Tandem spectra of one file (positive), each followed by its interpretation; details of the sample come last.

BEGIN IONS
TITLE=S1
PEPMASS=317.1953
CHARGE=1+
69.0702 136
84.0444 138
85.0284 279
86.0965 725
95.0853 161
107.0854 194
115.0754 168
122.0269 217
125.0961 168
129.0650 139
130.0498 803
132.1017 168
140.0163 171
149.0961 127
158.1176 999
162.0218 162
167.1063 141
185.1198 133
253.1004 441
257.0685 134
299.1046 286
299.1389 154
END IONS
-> Low-mass fragments fit 158.1176 C8H16NO2+, 149.0961 C10H13O+, 132.1017 C6H14NO2+, 125.0961 C8H13O+, 115.0754 C6H11O2+, 107.0854 C8H11+, 95.0853 C7H11+, 86.0965 C5H12N+, 85.0284 C4H5O2+, 84.0444 C4H6NO+, 69.0702 C5H9+. Possible markers: 86.0965 (leucine or isoleucine immonium). Observed at 3.4 min.

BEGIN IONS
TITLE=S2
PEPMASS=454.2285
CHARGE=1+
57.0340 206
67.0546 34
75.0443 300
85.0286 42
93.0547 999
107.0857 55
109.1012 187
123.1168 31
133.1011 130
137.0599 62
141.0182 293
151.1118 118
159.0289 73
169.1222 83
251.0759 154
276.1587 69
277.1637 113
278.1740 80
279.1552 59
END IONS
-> Tentative formulas, best first: C19H36NO11+ 0.81. Top candidate: [M+NH4]+ of C19H32O11. Assuming C19H36NO11+: fragment formulas: 278.1740 C16H24NO3+, 277.1637 C13H25O6+, 276.1587 C16H22NO3+, 251.0759 C9H15O8+, 169.1222 C10H17O2+, 159.0289 C6H7O5+, 151.1118 C10H15O+, 141.0182 C6H5O4+, 137.0599 C8H9O2+, 133.1011 C10H13+, 109.1012 C8H13+, 107.0857 C8H11+, 93.0547 C3H9O3+, 85.0286 C4H5O2+, 75.0443 C3H7O2+, 57.0340 C3H5O+. Observed at 3.5 min.

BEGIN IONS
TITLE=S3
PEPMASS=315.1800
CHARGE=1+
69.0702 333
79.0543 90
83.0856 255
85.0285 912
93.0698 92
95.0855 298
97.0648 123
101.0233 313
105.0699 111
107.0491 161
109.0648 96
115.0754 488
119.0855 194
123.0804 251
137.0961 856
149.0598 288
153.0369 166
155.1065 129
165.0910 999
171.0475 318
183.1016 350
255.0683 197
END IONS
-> Tentative composition C16H27O6+. (p = 0.90). Observed at 3.5 min.
Annotated peaks: 69.0702 = C5H9+ | 79.0543 = C6H7+ | 83.0856 = C6H11+ | 85.0285 = C4H5O2+ | 93.0698 = C7H9+ | 95.0855 = C7H11+ | 97.0648 = C6H9O+ | 101.0233 = C4H5O3+ | 105.0699 = C8H9+ | 107.0491 = C7H7O+ | 109.0648 = C7H9O+ | 115.0754 = C6H11O2+ | 119.0855 = C9H11+ (C7H16O6 lost) | 123.0804 = C8H11O+ (C8H16O5 lost) | 137.0961 = C9H13O+ (C7H14O5 lost) | 149.0598 = C9H9O2+ (C7H18O4 lost) | 155.1065 = C9H15O2+ (C7H12O4 lost) | 165.0910 = C10H13O2+ (C6H14O4 lost) | 183.1016 = C10H15O3+ (C6H12O3 lost)

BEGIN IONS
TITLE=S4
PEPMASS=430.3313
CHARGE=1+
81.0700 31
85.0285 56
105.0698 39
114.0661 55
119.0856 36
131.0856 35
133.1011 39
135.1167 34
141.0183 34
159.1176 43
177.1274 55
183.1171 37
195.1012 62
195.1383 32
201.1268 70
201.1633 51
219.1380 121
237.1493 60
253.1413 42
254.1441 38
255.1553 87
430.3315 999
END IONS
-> Ion C27H44NO3+, likely [M+H]+ of C27H43NO3; structure open. (p = 0.76). Observed at 3.5 min.
Annotated peaks: 81.0700 = C6H9+ | 85.0285 = C4H5O2+ | 105.0698 = C8H9+ | 119.0856 = C9H11+ | 131.0856 = C10H11+ | 133.1011 = C10H13+ | 135.1167 = C10H15+ | 159.1176 = C12H15+ | 177.1274 = C12H17O+ | 183.1171 = C14H15+ | 195.1012 = C11H15O3+ | 195.1383 = C12H19O2+ | 201.1268 = C14H17O+ | 201.1633 = C15H21+ | 219.1380 = C14H19O2+ | 237.1493 = C14H21O3+ (C13H23N lost) | 430.3315 = C27H44NO3+ precursor

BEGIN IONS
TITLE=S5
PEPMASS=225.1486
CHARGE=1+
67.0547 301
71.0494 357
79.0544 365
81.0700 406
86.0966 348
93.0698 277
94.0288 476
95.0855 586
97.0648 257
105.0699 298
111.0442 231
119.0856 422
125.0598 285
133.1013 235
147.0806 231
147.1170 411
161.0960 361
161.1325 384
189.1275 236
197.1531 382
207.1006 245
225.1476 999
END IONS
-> Precursor loses CO to 197.1531, 2 H2O to 189.1275, CH2O2 + H2O to 161.1325. Low-mass fragments fit 161.1325 C12H17+, 147.1170 C11H15+, 133.1013 C10H13+, 125.0598 C7H9O2+, 119.0856 C9H11+, 111.0442 C6H7O2+, 105.0699 C8H9+, 97.0648 C6H9O+, 95.0855 C7H11+, 93.0698 C7H9+, 86.0966 C5H12N+, 81.0700 C6H9+, 79.0544 C6H7+, 71.0494 C4H7O+, 67.0547 C5H7+. Possible markers: 86.0966 (leucine or isoleucine immonium). Observed at 3.5 min.

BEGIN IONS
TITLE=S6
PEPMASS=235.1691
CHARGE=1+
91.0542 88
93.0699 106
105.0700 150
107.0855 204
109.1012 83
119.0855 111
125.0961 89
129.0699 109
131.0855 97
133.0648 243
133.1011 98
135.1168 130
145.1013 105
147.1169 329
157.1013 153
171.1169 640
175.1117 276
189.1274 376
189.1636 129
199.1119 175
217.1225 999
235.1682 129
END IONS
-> Ion C15H23O2+, likely [M+H]+ of C15H22O2; structure open. (p = 0.72). Observed at 3.5 min.
Annotated peaks: 91.0542 = C7H7+ (C8H16O2 lost) | 93.0699 = C7H9+ (C8H14O2 lost) | 105.0700 = C8H9+ (C7H14O2 lost) | 107.0855 = C8H11+ (C7H12O2 lost) | 109.1012 = C8H13+ (C7H10O2 lost) | 119.0855 = C9H11+ (C6H12O2 lost) | 125.0961 = C8H13O+ (C7H10O lost) | 129.0699 = C10H9+ (C5H14O2 lost) | 131.0855 = C10H11+ (C5H12O2 lost) | 133.0648 = C9H9O+ (C6H14O lost) | 133.1011 = C10H13+ (C5H10O2 lost) | 135.1168 = C10H15+ (C5H8O2 lost) | 145.1013 = C11H13+ (C4H10O2 lost) | 147.1169 = C11H15+ (C4H8O2 lost) | 157.1013 = C12H13+ (C3H10O2 lost) | 171.1169 = C13H15+ (C2H8O2 lost) | 175.1117 = C12H15O+ (C3H8O lost) | 189.1274 = C13H17O+ (C2H6O lost) | 189.1636 = C14H21+ (CH2O2 lost) | 235.1682 = C15H23O2+ precursor

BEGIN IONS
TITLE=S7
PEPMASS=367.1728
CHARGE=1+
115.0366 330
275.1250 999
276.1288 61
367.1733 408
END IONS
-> Ion C17H28NaO7+, likely [M+Na]+ of C17H28O7; structure open. Another ion of the same compound would help confirm this. (p = 0.74). Observed at 3.6 min.
Annotated peaks: 115.0366 = C3H8NaO3+ | 275.1250 = C14H20NaO4+ (C3H8O3 lost) | 367.1733 = C17H28NaO7+ precursor

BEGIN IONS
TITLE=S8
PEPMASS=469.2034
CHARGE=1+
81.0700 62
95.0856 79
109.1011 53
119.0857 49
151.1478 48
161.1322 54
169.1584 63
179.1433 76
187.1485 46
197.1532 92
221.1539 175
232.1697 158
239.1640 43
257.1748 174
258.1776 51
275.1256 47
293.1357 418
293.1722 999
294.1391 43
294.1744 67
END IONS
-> Tentative composition C21H34NaO10+. (p = 0.68). Observed at 3.6 min.
Annotated peaks: 81.0700 = C6H9+ | 95.0856 = C7H11+ | 109.1011 = C8H13+ | 119.0857 = C9H11+ | 151.1478 = C11H19+ | 161.1322 = C12H17+ | 169.1584 = C11H21O+ | 179.1433 = C12H19O+ | 187.1485 = C14H19+ | 197.1532 = C12H21O2+ | 221.1539 = C14H21O2+ | 239.1640 = C14H23O3+ | 257.1748 = C14H25O4+ | 275.1256 = C14H20NaO4+ (C7H14O6 lost) | 293.1357 = C14H22NaO5+ (C7H12O5 lost) | 293.1722 = C15H26NaO4+ (C6H8O6 lost)

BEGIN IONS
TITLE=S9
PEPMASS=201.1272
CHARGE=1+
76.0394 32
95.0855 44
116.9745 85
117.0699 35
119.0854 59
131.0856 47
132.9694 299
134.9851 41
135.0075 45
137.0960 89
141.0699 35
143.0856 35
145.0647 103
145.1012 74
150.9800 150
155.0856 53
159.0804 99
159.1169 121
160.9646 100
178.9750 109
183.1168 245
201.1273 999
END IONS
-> Ion formula C14H17O+; adduct and structure open. A better scan would help confirm this. (p = 0.95). Observed at 3.6 min.
Annotated peaks: 95.0855 = C7H11+ (C7H6O lost) | 117.0699 = C9H9+ (C5H8O lost) | 119.0854 = C9H11+ (C5H6O lost) | 131.0856 = C10H11+ (C4H6O lost) | 137.0960 = C9H13O+ (C5H4 lost) | 141.0699 = C11H9+ (C3H8O lost) | 143.0856 = C11H11+ (C3H6O lost) | 145.0647 = C10H9O+ (C4H8 lost) | 145.1012 = C11H13+ (C3H4O lost) | 155.0856 = C12H11+ (C2H6O lost) | 159.0804 = C11H11O+ (C3H6 lost) | 159.1169 = C12H15+ (C2H2O lost) | 183.1168 = C14H15+ (H2O lost) | 201.1273 = C14H17O+ precursor

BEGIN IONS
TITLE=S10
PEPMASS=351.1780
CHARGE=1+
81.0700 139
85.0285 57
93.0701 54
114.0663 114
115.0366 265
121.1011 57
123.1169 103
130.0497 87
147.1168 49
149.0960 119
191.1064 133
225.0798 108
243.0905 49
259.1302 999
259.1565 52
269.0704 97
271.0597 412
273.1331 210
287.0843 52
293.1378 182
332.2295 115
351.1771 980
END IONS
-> Low-mass fragments fit 149.0960 C10H13O+, 130.0497 C5H8NO3+, 123.1169 C9H15+, 121.1011 C9H13+, 114.0663 C4H8N3O+, 93.0701 C7H9+, 85.0285 C4H5O2+, 81.0700 C6H9+. Observed at 3.6 min.

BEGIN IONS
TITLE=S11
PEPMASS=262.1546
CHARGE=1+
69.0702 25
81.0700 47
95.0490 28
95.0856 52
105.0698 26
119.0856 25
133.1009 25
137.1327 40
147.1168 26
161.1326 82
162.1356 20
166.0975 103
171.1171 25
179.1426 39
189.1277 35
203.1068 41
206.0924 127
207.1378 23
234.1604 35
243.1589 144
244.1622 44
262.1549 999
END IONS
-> Tentative composition C14H20N3O2+. This spectrum alone may not be enough to confirm it. (p = 0.55). Observed at 3.6 min.
Annotated peaks: 69.0702 = C5H9+ (C9H11N3O2 lost) | 81.0700 = C6H9+ (C8H11N3O2 lost) | 95.0490 = C6H7O+ (C8H13N3O lost) | 95.0856 = C7H11+ (C7H9N3O2 lost) | 105.0698 = C8H9+ (C6H11N3O2 lost) | 119.0856 = C9H11+ (C5H9N3O2 lost) | 133.1009 = C10H13+ (C4H7N3O2 lost) | 137.1327 = C10H17+ (C4H3N3O2 lost) | 147.1168 = C11H15+ (C3H5N3O2 lost) | 161.1326 = C12H17+ (C2H3N3O2 lost) | 166.0975 = C8H12N3O+ (C6H8O lost) | 171.1171 = C13H15+ (CH5N3O2 lost) | 179.1426 = C12H19O+ (C2HN3O lost) | 189.1277 = C13H17O+ (CH3N3O lost) | 203.1068 = C13H15O2+ (CH5N3 lost) | 206.0924 = C10H12N3O2+ (C4H8 lost) | 207.1378 = C13H19O2+ (CHN3 lost) | 234.1604 = C13H20N3O+ (CO lost) | 262.1549 = C14H20N3O2+ precursor

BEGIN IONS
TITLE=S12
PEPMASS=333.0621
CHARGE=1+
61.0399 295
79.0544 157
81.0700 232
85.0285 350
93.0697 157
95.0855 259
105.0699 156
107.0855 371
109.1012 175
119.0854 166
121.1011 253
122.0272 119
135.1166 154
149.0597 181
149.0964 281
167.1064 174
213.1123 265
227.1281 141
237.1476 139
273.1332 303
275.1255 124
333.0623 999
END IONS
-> Likely Sulfadimethoxine, COc1cc(NS(=O)(=O)c2ccc(N)cc2)nc(OC)n1 (C12H14N4O4S, [M+Na]+). Likely class: Benzene and substituted derivatives. Another ion of the same compound would help confirm this. (p = 0.74). Observed at 3.6 min.
Annotated peaks: 79.0544 = C6H7+ | 81.0700 = C6H9+ | 85.0285 = C4H5O2+ | 93.0697 = C7H9+ | 95.0855 = C7H11+ | 105.0699 = C8H9+ | 107.0855 = C8H11+ | 109.1012 = C8H13+ | 119.0854 = C9H11+ | 121.1011 = C9H13+ | 122.0272 = C3H8NO2S+ | 149.0597 = C9H9O2+ (C3H5N4NaO2S lost) | 149.0964 = C10H13O+ (C2HN4NaO3S lost) | 333.0623 = C12H14N4NaO4S+ precursor

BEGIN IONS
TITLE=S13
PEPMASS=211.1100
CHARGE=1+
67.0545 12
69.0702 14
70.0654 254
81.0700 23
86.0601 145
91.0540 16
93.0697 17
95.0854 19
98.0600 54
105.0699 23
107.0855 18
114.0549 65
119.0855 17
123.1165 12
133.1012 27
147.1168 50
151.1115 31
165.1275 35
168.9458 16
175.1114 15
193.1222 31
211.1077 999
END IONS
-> Tentative composition C10H15N2O3+. (p = 0.83). Observed at 3.6 min.
Annotated peaks: 67.0545 = C5H7+ (C5H8N2O3 lost) | 69.0702 = C5H9+ (C5H6N2O3 lost) | 70.0654 = C4H8N+ (C6H7NO3 lost) | 81.0700 = C6H9+ (C4H6N2O3 lost) | 86.0601 = C4H8NO+ (C6H7NO2 lost) | 91.0540 = C7H7+ (C3H8N2O3 lost) | 93.0697 = C7H9+ (C3H6N2O3 lost) | 95.0854 = C7H11+ (C3H4N2O3 lost) | 98.0600 = C5H8NO+ (C5H7NO2 lost) | 105.0699 = C8H9+ (C2H6N2O3 lost) | 107.0855 = C8H11+ (C2H4N2O3 lost) | 114.0549 = C5H8NO2+ (C5H7NO lost) | 119.0855 = C9H11+ (CH4N2O3 lost) | 123.1165 = C9H15+ (CN2O3 lost) | 211.1077 = C10H15N2O3+ precursor

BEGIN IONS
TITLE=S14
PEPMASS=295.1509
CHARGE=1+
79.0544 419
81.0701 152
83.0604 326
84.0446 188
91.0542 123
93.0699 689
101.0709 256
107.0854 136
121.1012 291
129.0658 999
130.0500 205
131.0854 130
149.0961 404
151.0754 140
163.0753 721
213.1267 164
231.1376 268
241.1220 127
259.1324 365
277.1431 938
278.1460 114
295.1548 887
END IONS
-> Low-mass fragments fit 131.0854 C10H11+, 130.0500 C5H8NO3+, 129.0658 C5H9N2O2+, 121.1012 C9H13+, 107.0854 C8H11+, 101.0709 C4H9N2O+, 93.0699 C7H9+, 91.0542 C7H7+, 84.0446 C4H6NO+, 83.0604 C4H7N2+, 81.0701 C6H9+, 79.0544 C6H7+. Possible markers: 84.0446 (glutamate or glutamine fragment). Observed at 3.6 min.

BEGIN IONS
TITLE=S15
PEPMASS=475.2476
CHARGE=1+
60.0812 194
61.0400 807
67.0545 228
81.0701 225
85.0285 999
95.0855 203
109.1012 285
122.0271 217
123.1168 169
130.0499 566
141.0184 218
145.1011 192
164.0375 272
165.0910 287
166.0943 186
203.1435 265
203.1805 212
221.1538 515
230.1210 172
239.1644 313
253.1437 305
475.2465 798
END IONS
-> Tentative composition C22H39N2O7S+. A better scan would help confirm this. (p = 0.67). Observed at 3.6 min.
Candidates for C22H38N2O7S [M+H]+, with the chance of each: CCCCCC=CC(CC(=O)OC(CC(=O)[O-])C[N+](C)(C)C)SCC(NC(C)=O)C(=O)O (in silico) 7% | CCCCCC=CC(CC(=O)OC(CCC(=O)[O-])[N+](C)(C)C)SCC(NC(C)=O)C(=O)O (in silico) 3% | none of these 90%
Annotated peaks: 60.0812 = C3H10N+ | 67.0545 = C5H7+ | 81.0701 = C6H9+ | 85.0285 = C4H5O2+ | 95.0855 = C7H11+ | 109.1012 = C8H13+ | 122.0271 = C3H8NO2S+ | 123.1168 = C9H15+ | 130.0499 = C5H8NO3+ | 141.0184 = C6H5O4+ | 145.1011 = C11H13+ | 164.0375 = C5H10NO3S+ | 165.0910 = C10H13O2+ | 203.1435 = C14H19O+ | 221.1538 = C14H21O2+ | 230.1210 = C11H20NO2S+ | 239.1644 = C14H23O3+ | 253.1437 = C14H21O4+ | 475.2465 = C22H39N2O7S+ precursor

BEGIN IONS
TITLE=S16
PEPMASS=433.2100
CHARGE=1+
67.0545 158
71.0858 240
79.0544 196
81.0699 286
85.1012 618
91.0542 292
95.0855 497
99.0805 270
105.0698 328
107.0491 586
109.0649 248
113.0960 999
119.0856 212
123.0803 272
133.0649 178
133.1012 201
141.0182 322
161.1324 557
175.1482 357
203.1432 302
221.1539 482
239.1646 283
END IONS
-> Low-mass fragments fit 161.1324 C12H17+, 141.0182 C6H5O4+, 133.1012 C10H13+, 123.0803 C8H11O+, 119.0856 C9H11+, 113.0960 C7H13O+, 109.0649 C7H9O+, 107.0491 C7H7O+, 105.0698 C8H9+, 99.0805 C6H11O+, 95.0855 C7H11+, 91.0542 C7H7+, 85.1012 C6H13+, 81.0699 C6H9+, 79.0544 C6H7+, 71.0858 C5H11+, 67.0545 C5H7+. Possible markers: 91.0542 (benzyl or tropylium). Observed at 3.7 min.

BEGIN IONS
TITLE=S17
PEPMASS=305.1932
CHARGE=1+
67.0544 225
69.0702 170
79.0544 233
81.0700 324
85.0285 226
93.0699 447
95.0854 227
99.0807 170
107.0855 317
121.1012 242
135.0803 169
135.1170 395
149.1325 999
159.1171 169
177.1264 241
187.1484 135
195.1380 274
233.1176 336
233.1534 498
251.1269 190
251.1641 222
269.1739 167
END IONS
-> Low-mass fragments fit 159.1171 C12H15+, 149.1325 C11H17+, 135.1170 C10H15+, 135.0803 C9H11O+, 121.1012 C9H13+, 107.0855 C8H11+, 99.0807 C6H11O+, 95.0854 C7H11+, 93.0699 C7H9+, 85.0285 C4H5O2+, 81.0700 C6H9+, 79.0544 C6H7+, 69.0702 C5H9+, 67.0544 C5H7+. Observed at 3.7 min.

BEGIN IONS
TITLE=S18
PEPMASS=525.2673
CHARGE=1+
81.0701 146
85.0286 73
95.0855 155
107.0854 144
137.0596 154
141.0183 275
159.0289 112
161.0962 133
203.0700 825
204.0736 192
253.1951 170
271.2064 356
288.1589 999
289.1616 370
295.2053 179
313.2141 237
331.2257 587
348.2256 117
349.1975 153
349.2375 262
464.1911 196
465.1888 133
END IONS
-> Ion C27H41O10+, likely [M+H]+ of C27H40O10; structure open. A better scan would help confirm this. (p = 0.77). Observed at 3.7 min.
Candidates, with the chance of each: CC12CC(=O)C3C(CCC4CC(OC5OC(C(=O)O)C(O)C(O)C5O)CCC43C)C1CCC2C(=O)CO as [M+H]+ 12% | Cortolone-3-glucuronide, CC12CC(OC3OC(C(=O)O)C(O)C(O)C3O)CCC1CCC1C2C(=O)CC2(C)C1CCC2(O)C(O)CO as [M+H-H2O]+ 8% | CC12CC(=O)C3C(CCC4CC(O)CCC43C)C1CCC2C(=O)COC1OC(C(=O)O)C(O)C(O)C1O as [M+H]+ 7% | none of these 73%
Annotated peaks: 81.0701 = C6H9+ | 85.0286 = C4H5O2+ | 95.0855 = C7H11+ | 107.0854 = C8H11+ | 137.0596 = C8H9O2+ | 141.0183 = C6H5O4+ | 159.0289 = C6H7O5+ | 161.0962 = C11H13O+ | 203.0700 = C12H11O3+ | 253.1951 = C19H25+ | 271.2064 = C19H27O+ | 295.2053 = C21H27O+ | 331.2257 = C21H31O3+ (C6H10O7 lost) | 349.2375 = C21H33O4+ (C6H8O6 lost)

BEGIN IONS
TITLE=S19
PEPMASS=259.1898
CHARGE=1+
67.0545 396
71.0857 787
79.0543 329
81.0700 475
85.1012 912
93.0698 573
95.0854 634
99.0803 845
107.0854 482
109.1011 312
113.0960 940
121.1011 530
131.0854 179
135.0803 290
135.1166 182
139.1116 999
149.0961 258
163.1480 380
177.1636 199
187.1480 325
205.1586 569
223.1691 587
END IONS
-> A weak lead: FA 14:1;O2, C14H26O4, [M+H]+. (p = 0.51). Observed at 3.7 min.
Annotated peaks: 67.0545 = C5H7+ (C9H20O4 lost) | 71.0857 = C5H11+ (C9H16O4 lost) | 79.0543 = C6H7+ (C8H20O4 lost) | 81.0700 = C6H9+ (C8H18O4 lost) | 85.1012 = C6H13+ (C8H14O4 lost) | 93.0698 = C7H9+ (C7H18O4 lost) | 95.0854 = C7H11+ (C7H16O4 lost) | 99.0803 = C6H11O+ (C8H16O3 lost) | 107.0854 = C8H11+ (C6H16O4 lost) | 109.1011 = C8H13+ (C6H14O4 lost) | 113.0960 = C7H13O+ (C7H14O3 lost) | 121.1011 = C9H13+ (C5H14O4 lost) | 131.0854 = C10H11+ (C4H16O4 lost) | 135.0803 = C9H11O+ (C5H16O3 lost) | 135.1166 = C10H15+ (C4H12O4 lost) | 139.1116 = C9H15O+ (C5H12O3 lost) | 163.1480 = C12H19+ (C2H8O4 lost) | 177.1636 = C13H21+ (CH6O4 lost) | 187.1480 = C14H19+ (H8O4 lost) | 205.1586 = C14H21O+ (3 H2O lost) | 223.1691 = C14H23O2+ (2 H2O lost)

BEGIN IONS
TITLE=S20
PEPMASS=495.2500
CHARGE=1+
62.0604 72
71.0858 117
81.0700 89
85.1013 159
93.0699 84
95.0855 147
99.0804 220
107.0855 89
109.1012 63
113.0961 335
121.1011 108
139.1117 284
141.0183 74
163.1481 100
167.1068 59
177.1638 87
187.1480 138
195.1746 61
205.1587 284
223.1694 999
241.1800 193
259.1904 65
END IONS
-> Low-mass fragments fit 167.1068 C10H15O2+, 163.1481 C12H19+, 141.0183 C6H5O4+, 139.1117 C9H15O+, 121.1011 C9H13+, 113.0961 C7H13O+, 109.1012 C8H13+, 107.0855 C8H11+, 99.0804 C6H11O+, 95.0855 C7H11+, 93.0699 C7H9+, 85.1013 C6H13+, 81.0700 C6H9+, 71.0858 C5H11+, 62.0604 C2H8NO+. Observed at 3.7 min.

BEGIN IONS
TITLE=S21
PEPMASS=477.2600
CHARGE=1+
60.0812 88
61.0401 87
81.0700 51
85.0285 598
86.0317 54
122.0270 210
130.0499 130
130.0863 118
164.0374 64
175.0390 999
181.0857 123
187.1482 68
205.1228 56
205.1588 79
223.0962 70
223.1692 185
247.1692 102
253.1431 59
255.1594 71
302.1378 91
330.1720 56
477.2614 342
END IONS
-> Low-mass fragments fit 130.0863 C6H12NO2+, 130.0499 C5H8NO3+, 85.0285 C4H5O2+, 81.0700 C6H9+, 60.0812 C3H10N+. Possible markers: 85.0285 (the acylcarnitine marker). Tentative formulas, best first: C25H37N2O7+ 0.14. Observed at 3.7 min.

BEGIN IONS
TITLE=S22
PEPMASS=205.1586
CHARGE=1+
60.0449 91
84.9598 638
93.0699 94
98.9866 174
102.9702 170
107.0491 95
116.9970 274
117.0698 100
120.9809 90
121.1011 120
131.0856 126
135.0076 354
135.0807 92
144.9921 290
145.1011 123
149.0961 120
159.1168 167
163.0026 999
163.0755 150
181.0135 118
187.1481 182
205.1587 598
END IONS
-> Ion formula C14H21O+; adduct and structure open. Some main peaks are unassigned, so the spectrum may be mixed. Observed at 3.8 min.

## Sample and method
Source: Homo sapiens
Instrument: Q Exactive
Preparation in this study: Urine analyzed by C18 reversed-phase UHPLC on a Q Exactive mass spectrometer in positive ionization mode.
This injection: method: C18 RP-UHPLC positive mode, Q Exactive; clinical group: type 1 diabetes; material: urine
Title: SEED Grants - - Urine
Accession: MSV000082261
